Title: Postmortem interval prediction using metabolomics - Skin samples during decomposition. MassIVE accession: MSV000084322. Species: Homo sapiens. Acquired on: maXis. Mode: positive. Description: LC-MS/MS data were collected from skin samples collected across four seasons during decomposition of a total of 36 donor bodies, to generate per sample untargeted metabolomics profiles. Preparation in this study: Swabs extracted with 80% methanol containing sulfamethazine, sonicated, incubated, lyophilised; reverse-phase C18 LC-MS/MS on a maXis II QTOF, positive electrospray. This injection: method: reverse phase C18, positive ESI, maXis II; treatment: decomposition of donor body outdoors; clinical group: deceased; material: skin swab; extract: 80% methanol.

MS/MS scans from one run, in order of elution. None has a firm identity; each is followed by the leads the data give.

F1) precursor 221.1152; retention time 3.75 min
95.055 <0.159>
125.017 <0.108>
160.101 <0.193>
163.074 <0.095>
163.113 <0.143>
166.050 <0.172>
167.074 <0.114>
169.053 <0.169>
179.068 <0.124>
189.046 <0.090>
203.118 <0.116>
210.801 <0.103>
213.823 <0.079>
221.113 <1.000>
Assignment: Precursor loses C3H6 to 179.068.

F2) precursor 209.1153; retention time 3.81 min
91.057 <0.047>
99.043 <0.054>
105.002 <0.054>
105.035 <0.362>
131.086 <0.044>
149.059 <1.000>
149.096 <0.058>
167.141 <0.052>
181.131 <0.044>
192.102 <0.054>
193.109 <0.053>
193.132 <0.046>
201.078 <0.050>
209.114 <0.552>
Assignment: Candidate ion formulas, none certain: C12H17O3+ (score 0.44, explains 42%).

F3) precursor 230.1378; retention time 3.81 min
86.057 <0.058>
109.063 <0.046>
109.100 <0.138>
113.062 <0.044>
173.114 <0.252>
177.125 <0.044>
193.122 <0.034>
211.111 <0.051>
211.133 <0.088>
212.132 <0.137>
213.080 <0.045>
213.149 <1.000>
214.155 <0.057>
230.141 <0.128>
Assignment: Tentative composition C11H20NO4+. This spectrum alone may not be enough to confirm it. Some main peaks are unassigned, so the spectrum may be mixed.

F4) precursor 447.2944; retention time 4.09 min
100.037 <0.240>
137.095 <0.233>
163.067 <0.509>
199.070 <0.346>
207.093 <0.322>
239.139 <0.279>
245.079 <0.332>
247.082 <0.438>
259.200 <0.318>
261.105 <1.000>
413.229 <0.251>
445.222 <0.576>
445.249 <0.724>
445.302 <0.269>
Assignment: Unknown.

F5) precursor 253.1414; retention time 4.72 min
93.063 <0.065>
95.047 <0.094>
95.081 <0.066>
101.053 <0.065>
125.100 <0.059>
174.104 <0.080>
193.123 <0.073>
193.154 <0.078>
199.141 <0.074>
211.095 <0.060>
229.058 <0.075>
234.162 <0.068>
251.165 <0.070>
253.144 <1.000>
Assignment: Precursor loses C3H6 to 211.095, C2H4O2 to 193.123.

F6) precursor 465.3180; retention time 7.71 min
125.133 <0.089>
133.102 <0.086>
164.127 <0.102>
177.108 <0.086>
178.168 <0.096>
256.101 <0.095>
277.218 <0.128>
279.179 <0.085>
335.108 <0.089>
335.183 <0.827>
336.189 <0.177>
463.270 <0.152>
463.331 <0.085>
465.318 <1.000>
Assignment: Low-mass fragments fit 164.127 C7H18NO3+, 125.133 C9H17+.
